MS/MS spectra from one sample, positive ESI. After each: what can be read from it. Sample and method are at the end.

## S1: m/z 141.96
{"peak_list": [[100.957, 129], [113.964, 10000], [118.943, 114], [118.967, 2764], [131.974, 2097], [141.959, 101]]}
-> Likely inorganic or metal-containing ion. (p = 0.80). tR 7.0 min.

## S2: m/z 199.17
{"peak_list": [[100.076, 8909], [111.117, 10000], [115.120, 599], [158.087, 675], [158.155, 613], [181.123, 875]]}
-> Fragments with one fitting formula: 111.117 C8H15+. tR 7.0 min.

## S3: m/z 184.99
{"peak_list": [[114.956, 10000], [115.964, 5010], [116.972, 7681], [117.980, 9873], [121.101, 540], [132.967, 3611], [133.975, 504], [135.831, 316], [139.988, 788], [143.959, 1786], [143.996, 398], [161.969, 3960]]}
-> Likely inorganic or metal-containing ion. (p = 0.80). tR 7.0 min.

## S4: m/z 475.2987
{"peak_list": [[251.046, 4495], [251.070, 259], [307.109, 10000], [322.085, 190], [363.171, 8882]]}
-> No confident match or formula. tR 7.0 min.

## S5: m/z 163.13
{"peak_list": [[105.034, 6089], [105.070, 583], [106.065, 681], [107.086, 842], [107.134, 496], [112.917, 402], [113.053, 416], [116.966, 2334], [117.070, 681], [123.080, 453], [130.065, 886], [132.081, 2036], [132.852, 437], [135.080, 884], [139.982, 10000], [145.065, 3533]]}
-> Unknown. tR 7.0 min.

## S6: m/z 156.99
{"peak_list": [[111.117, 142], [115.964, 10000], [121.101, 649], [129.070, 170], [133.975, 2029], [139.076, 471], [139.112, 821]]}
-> No confident match or formula. tR 7.0 min.

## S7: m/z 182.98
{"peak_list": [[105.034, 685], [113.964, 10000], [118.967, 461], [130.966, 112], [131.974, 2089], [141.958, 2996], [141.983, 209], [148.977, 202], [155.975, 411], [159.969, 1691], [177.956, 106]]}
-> Likely inorganic or metal-containing ion. (p = 0.80). tR 7.0 min.

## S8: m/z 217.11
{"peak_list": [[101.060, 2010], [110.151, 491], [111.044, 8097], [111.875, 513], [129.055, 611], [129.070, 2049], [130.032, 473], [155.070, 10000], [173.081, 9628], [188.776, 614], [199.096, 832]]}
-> Unknown. tR 7.0 min.

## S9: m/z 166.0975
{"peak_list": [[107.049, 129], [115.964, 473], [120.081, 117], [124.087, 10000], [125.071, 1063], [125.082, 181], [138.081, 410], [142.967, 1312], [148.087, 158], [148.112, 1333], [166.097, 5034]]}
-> Fragments with one fitting formula: 125.071 C6H9N2O+. tR 7.0 min.

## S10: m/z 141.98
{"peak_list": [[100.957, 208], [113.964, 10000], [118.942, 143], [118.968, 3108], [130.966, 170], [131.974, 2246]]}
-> Likely inorganic or metal-containing ion. (p = 0.80). tR 7.0 min.

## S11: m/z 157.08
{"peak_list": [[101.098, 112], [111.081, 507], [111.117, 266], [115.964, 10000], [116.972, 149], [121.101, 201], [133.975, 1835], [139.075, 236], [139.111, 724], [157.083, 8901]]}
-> Unassigned. tR 7.1 min.

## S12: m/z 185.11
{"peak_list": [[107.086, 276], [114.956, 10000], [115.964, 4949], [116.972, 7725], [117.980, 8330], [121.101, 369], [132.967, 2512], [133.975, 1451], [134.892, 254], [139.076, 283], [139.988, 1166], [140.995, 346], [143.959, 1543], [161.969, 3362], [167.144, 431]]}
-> Likely inorganic or metal-containing ion. (p = 0.80). tR 7.1 min.

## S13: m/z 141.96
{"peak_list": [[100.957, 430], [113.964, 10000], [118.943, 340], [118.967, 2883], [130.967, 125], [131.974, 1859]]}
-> Likely inorganic or metal-containing ion. (p = 0.80). tR 7.1 min.

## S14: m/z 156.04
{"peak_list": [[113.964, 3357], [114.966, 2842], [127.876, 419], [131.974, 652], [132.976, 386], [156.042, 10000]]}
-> Likely inorganic or metal-containing ion. (p = 0.80). tR 7.1 min.

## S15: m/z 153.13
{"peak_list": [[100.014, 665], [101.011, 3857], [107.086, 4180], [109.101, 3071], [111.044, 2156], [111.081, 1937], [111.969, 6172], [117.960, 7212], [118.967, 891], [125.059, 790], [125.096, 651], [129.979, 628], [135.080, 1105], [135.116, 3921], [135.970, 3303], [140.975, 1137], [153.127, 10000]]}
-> Not annotated. tR 7.1 min.

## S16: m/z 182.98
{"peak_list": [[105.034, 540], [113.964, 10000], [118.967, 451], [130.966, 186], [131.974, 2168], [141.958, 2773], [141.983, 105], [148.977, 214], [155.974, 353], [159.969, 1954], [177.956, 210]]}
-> Likely inorganic or metal-containing ion. (p = 0.80). tR 7.1 min.

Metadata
Instrument: qExactive
Study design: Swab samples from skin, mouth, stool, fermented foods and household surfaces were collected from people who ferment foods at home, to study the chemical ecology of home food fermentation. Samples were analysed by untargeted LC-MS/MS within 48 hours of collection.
Run type: blank
Method: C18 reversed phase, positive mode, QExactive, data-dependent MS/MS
Title: Fermentation Festival Samples GNPS
